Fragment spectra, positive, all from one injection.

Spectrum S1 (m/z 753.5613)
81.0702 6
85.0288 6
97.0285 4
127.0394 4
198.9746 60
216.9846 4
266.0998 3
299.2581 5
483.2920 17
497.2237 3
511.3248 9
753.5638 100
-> Low-mass fragments fit 127.0394 C6H7O3+, 97.0285 C5H5O2+, 85.0288 C4H5O2+, 81.0702 C6H9+. Observed at 7.7 min.

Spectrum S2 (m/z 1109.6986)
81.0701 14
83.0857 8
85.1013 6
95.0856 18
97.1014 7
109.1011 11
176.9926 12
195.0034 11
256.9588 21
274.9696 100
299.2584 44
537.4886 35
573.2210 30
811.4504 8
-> Low-mass fragments fit 109.1011 C8H13+, 97.1014 C7H13+, 95.0856 C7H11+, 85.1013 C6H13+, 83.0857 C6H11+, 81.0701 C6H9+. Observed at 7.7 min.

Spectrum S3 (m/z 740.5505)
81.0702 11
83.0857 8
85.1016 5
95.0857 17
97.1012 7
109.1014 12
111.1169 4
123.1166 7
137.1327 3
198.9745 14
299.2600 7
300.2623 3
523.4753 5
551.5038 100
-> Low-mass fragments fit 123.1166 C9H15+, 109.1014 C8H13+, 97.1012 C7H13+, 95.0857 C7H11+, 85.1016 C6H13+, 83.0857 C6H11+, 81.0702 C6H9+. Observed at 7.7 min.

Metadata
Source: Bacillus subtilis
MS platform: Q Exactive
Preparation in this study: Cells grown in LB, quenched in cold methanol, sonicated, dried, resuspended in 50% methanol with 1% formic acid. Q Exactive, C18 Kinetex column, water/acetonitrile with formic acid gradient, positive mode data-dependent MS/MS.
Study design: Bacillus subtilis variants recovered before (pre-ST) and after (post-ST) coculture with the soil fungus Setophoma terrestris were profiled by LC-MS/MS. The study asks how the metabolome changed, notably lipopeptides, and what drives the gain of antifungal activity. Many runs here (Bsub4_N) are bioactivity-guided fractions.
Data set: Bacillus-Fungus interaction IV
Keywords: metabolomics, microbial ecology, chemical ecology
